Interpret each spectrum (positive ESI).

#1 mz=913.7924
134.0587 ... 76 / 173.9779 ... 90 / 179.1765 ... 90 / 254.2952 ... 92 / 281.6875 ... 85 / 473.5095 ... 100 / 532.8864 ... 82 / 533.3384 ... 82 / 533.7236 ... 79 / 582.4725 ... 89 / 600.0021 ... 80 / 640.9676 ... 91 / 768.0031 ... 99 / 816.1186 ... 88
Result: Best ion formula, uncertain: C57H105N2O6+. Another ion of the same compound would help confirm this. Eluted at 1640 s.

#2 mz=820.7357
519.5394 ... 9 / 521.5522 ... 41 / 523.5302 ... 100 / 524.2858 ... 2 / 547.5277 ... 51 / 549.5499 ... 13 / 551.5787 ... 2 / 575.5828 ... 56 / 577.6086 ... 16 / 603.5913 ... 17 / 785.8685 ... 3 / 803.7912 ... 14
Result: The ion is C51H98NO6+. Class: Glycerolipids. This scan alone may not settle the call. Eluted at 1639 s.

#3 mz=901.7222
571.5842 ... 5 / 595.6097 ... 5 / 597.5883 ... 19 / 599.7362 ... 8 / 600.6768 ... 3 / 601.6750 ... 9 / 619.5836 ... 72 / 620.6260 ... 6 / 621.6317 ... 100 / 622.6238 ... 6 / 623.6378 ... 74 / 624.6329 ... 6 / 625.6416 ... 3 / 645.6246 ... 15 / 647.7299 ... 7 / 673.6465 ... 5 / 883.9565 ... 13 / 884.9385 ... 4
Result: The ion is C57H98NaO6+. This scan alone may not settle the call. Eluted at 1624 s.

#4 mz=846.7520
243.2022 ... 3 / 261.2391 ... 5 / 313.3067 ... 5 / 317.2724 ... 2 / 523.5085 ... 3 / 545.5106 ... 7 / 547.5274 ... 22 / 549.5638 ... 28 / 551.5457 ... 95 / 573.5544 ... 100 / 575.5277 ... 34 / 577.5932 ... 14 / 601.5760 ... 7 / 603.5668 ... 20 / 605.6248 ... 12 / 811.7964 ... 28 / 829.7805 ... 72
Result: Best ion formula, uncertain: C53H100NO6+. Eluted at 1650 s.

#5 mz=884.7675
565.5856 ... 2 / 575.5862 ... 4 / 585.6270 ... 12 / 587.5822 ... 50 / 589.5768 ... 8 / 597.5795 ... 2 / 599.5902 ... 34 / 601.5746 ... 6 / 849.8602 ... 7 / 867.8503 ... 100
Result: Best ion formula, uncertain: C56H102NO6+. Some main peaks are unassigned, so the spectrum may be mixed. Eluted at 1627 s.

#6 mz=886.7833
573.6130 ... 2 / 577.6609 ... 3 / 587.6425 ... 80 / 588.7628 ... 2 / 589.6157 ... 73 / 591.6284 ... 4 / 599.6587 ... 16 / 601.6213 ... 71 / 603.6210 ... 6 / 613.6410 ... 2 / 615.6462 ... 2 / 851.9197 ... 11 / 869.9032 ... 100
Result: The ion is C56H104NO6+. This scan alone may not settle the call. Eluted at 1653 s.

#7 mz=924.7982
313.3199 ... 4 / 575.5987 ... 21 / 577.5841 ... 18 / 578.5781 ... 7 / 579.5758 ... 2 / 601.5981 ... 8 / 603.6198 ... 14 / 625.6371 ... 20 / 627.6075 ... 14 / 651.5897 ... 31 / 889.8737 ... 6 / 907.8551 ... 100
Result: Best ion formula, uncertain: C59H106NO6+. Eluted at 1654 s.

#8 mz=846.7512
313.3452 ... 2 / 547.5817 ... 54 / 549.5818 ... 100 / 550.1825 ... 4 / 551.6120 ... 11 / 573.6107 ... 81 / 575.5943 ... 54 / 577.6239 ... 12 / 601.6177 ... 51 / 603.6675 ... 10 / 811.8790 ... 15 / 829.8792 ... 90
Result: The ion is C53H100NO6+. This scan alone may not settle the call. Eluted at 1642 s.

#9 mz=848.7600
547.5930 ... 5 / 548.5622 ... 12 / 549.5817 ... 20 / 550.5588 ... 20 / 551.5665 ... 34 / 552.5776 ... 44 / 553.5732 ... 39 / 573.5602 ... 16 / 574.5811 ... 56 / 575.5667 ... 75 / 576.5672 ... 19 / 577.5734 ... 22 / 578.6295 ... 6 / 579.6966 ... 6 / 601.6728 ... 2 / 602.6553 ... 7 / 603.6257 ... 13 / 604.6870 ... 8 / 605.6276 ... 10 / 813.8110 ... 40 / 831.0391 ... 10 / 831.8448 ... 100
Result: Best ion formula, uncertain: C53H100NO6+. What was isolated is the M+2 isotope of that ion. Eluted at 1647 s.

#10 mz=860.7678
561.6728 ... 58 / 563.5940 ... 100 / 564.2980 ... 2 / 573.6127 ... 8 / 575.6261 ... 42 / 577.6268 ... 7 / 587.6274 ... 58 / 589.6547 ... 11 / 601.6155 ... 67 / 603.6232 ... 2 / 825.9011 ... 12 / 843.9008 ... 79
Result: Best ion formula, uncertain: C54H102NO6+. Eluted at 1652 s.

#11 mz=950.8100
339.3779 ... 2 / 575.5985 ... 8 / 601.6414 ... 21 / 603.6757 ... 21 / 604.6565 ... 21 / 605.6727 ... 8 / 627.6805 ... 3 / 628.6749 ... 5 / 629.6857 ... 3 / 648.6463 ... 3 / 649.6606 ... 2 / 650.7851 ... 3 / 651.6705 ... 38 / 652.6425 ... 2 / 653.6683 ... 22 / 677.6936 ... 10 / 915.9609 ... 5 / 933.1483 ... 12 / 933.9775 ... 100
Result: Best ion formula, uncertain: C61H108NO6+. This scan alone may not settle the call. Eluted at 1654 s.

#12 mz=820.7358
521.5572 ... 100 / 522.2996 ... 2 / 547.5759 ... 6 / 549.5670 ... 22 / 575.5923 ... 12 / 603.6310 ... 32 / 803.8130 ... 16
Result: Best ion formula, uncertain: C51H98NO6+. Eluted at 1631 s.

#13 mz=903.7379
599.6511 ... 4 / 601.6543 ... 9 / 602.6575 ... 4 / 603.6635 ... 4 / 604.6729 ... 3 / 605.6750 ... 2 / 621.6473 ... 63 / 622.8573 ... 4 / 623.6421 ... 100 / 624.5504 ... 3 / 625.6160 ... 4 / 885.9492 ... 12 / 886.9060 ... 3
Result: The ion is C57H100NaO6+. This scan alone may not settle the call. Eluted at 1642 s.

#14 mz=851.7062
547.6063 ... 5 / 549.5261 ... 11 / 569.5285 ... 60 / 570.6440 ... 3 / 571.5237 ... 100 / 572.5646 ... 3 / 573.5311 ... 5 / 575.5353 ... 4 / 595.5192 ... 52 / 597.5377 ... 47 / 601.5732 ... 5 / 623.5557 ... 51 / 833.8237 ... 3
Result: The ion is C53H96NaO6+. This scan alone may not settle the call. Eluted at 1636 s.

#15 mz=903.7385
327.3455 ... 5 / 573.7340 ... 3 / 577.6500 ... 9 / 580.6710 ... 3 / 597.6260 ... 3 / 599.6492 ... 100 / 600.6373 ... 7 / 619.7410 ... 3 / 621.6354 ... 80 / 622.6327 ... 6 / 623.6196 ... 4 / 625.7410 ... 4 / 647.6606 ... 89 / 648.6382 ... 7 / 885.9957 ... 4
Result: The ion is C57H100NaO6+. This scan alone may not settle the call. Eluted at 1659 s.

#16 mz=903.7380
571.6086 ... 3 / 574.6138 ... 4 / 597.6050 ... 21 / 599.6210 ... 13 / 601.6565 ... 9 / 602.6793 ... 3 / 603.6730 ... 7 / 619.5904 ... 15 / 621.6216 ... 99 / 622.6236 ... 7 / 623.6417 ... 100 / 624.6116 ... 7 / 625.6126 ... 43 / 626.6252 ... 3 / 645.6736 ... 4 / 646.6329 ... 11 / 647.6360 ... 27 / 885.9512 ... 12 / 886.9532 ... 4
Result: The ion is C57H100NaO6+. This scan alone may not settle the call. Eluted at 1650 s.

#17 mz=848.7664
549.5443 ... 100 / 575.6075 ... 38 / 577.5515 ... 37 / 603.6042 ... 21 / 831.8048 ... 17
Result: Best ion formula, uncertain: C53H102NO6+. This scan alone may not settle the call. Eluted at 1661 s.

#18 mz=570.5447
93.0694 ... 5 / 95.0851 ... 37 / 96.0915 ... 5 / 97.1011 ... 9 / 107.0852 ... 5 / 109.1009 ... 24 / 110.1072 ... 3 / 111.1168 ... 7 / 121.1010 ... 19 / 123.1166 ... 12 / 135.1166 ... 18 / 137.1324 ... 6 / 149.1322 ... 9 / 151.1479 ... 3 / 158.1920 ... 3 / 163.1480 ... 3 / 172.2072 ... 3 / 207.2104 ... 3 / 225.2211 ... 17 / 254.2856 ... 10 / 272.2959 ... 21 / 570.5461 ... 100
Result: Small ions: 163.1480 C12H19+, 151.1479 C11H19+, 149.1322 C11H17+, 137.1324 C10H17+, 135.1166 C10H15+, 123.1166 C9H15+, 121.1010 C9H13+, 111.1168 C8H15+, 109.1009 C8H13+, 107.0852 C8H11+, 97.1011 C7H13+, 95.0851 C7H11+, 93.0694 C7H9+. Formula: undetermined. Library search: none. Eluted at 1661 s.

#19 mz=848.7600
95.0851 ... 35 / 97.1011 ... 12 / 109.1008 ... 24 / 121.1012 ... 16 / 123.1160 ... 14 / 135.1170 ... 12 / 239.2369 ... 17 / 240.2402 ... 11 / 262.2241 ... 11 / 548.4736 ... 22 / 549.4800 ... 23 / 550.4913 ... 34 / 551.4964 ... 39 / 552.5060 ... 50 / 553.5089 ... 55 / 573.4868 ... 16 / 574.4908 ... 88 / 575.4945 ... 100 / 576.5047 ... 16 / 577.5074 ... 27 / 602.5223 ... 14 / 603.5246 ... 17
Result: The ion is C53H100NO6+. What was isolated is the M+2 isotope of that ion. Eluted at 1646 s.

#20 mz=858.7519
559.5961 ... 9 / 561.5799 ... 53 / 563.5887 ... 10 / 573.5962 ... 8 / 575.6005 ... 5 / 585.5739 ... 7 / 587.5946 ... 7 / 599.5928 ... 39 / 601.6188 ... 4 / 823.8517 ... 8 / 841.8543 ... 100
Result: Best ion formula, uncertain: C54H100NO6+. This scan alone may not settle the call. Some main peaks are unassigned, so the spectrum may be mixed. Eluted at 1626 s.

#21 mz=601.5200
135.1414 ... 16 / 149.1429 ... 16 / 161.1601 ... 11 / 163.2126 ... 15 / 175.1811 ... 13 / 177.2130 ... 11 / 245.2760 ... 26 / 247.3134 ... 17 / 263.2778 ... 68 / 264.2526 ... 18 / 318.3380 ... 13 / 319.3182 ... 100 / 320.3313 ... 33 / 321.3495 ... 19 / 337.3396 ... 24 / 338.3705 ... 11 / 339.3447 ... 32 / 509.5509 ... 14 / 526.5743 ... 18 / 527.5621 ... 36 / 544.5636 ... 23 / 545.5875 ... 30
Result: Best ion formula, uncertain: C39H69O4+. This scan alone may not settle the call. Eluted at 1644 s.

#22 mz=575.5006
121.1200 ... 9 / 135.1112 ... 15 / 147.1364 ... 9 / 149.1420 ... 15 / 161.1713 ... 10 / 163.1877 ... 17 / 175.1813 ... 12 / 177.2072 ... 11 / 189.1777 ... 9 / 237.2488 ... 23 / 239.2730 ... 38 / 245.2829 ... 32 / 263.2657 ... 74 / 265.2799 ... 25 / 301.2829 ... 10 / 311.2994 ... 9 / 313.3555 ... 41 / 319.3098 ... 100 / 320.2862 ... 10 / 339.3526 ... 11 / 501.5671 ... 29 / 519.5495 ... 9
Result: The ion is C37H67O4+. This scan alone may not settle the call. Eluted at 1638 s.

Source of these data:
Species: Homo sapiens
Instrument: LTQ Velos ETD
This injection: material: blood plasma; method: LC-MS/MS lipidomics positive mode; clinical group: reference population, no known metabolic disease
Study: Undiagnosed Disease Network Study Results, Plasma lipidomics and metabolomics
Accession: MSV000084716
